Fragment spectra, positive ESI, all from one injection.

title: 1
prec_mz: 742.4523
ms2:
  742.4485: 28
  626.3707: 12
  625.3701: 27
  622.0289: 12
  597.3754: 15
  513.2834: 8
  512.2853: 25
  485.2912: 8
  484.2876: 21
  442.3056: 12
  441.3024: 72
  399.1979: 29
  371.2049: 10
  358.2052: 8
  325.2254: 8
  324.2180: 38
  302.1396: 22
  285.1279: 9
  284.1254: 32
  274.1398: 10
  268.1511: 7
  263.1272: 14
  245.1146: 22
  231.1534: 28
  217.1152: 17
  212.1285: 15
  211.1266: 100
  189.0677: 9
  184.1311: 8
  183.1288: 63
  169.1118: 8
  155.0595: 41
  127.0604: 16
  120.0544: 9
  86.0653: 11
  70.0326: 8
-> Best ion formula, uncertain: C38H60N7O8+. This spectrum alone may not be enough to confirm it. It comes off at 211 s.
Peaks:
  m/z 155.0595 C10H7N2+
  m/z 245.1146 C11H13N6O+
  m/z 263.1272 C15H19O4+
  m/z 274.1398 C11H20N3O5+
  m/z 284.1254 C13H14N7O+
  m/z 358.2052 C10H28N7O7+
  m/z 399.1979 C16H27N6O6+
  m/z 484.2876 C21H38N7O6+
  m/z 512.2853 C27H38N5O5+
  m/z 597.3754 C32H49N6O5+ (loss of C6H11NO3)
  m/z 625.3701 C33H49N6O6+ (loss of C5H11NO2)
  m/z 742.4485 C38H60N7O8+ (precursor)
Ranked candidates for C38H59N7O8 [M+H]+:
  CCC(C)C(NC(=O)C(NC(=O)C1CCCN1C(=O)C(Cc1ccccc1)NC(=O)C1CCCN1C(=O)CN)C(C)CC)C(=O)NC(C(=O)O)C(C)C, p=0.11
  CCC(C)C(NC(=O)C1CCCN1C(=O)C(Cc1ccccc1)NC(=O)C1CCCN1C(=O)CN)C(=O)NC(CC(C)C)C(=O)NC(C(=O)O)C(C)C, p=0.06
  none of these, p=0.83

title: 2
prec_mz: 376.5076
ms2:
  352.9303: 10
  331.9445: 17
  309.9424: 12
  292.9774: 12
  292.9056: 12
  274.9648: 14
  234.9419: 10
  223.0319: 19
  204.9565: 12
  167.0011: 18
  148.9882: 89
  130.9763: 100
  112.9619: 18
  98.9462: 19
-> Likely inorganic or metal-containing ion. This scan alone may not settle the call. It comes off at 228 s.

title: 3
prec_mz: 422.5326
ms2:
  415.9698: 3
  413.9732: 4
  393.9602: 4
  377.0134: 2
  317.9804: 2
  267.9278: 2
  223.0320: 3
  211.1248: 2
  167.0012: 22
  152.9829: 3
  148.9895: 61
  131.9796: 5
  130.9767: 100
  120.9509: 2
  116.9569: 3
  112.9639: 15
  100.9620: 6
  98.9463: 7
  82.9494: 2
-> Likely inorganic or metal-containing ion. It comes off at 228 s.

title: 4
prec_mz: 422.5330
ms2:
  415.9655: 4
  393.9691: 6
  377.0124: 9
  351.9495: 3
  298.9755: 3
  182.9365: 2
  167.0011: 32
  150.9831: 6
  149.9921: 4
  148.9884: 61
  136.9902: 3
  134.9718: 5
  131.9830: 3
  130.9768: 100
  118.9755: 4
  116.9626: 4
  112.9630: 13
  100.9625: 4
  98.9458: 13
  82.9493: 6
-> Likely inorganic or metal-containing ion. It comes off at 264 s.

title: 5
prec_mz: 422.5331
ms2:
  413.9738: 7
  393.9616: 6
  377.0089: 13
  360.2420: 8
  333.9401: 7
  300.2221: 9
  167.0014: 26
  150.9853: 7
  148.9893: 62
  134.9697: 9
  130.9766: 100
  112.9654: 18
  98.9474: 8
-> Likely inorganic or metal-containing ion. It comes off at 300 s.

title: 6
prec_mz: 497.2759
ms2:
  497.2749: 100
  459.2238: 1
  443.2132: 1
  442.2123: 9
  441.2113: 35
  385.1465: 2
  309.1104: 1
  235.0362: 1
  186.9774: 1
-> Best ion formula, uncertain: C26H34N8NaO+. This scan alone may not settle the call. It comes off at 339 s.
Peaks:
  m/z 441.2113 C22H26N8NaO+ (loss of C4H8)
  m/z 497.2749 C26H34N8NaO+ (precursor)

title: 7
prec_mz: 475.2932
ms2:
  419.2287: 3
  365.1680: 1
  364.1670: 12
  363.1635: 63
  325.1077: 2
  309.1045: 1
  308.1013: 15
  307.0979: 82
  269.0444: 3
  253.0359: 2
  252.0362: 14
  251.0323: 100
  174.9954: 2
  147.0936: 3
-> Best ion formula, uncertain: C26H35N8O+. This ion alone may not settle the call. Much of the strong signal is not assigned to this ion. It comes off at 340 s.

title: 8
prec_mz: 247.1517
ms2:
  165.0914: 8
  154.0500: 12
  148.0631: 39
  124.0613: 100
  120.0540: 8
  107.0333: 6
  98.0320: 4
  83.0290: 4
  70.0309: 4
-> Not annotated. It comes off at 363 s.

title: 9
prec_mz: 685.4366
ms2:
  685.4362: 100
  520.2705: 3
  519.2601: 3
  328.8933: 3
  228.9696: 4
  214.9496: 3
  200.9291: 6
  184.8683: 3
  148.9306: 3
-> Best ion formula, uncertain: C42H63NaO4P+. This scan alone may not settle the call. It comes off at 386 s.

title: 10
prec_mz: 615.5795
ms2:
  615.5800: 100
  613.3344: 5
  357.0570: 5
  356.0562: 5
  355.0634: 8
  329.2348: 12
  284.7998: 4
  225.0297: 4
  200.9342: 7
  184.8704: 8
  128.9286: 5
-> Likely inorganic or metal-containing ion. This scan alone may not settle the call. It comes off at 393 s.

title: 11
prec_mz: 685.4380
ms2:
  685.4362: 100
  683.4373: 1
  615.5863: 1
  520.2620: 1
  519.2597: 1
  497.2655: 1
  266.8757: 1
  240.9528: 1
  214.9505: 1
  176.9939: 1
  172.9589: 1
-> Ion formula C42H63NaO4P+; adduct and structure open. This ion alone may not settle the call. It comes off at 416 s.

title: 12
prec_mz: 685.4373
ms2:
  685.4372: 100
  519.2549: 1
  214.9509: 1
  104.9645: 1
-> Ion formula C42H63NaO4P+; adduct and structure open. This ion alone may not settle the call. It comes off at 443 s.

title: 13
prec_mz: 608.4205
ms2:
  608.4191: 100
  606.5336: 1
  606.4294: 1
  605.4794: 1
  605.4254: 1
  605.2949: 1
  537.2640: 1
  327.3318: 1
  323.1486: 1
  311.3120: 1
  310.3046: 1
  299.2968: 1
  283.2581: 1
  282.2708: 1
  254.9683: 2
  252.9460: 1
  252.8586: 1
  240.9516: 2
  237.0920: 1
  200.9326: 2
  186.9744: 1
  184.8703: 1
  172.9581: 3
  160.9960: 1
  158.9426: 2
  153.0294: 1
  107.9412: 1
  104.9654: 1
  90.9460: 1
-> Best ion formula, uncertain: C31H64NO6P2+. This scan alone may not settle the call. It comes off at 473 s.

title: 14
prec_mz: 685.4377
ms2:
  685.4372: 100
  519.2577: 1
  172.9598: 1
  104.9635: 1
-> Ion formula C42H63NaO4P+; adduct and structure open. This ion alone may not settle the call. It comes off at 474 s.

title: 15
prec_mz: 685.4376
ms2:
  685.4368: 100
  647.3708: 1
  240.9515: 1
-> Ion formula C42H63NaO4P+; adduct and structure open. This ion alone may not settle the call. It comes off at 479 s.

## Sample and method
Organism listed for the study: Skin microbe isolates
MS platform: impact HD
Study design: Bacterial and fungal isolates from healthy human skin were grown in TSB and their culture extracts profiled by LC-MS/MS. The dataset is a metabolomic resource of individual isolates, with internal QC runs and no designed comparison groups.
Medium: TSB
Setting: human skin isolate
Material: culture extract of skin isolate
Extract: SPE HLB, 100% MeOH elution
Dataset: Human Skin Microbiome Isolates
Accession: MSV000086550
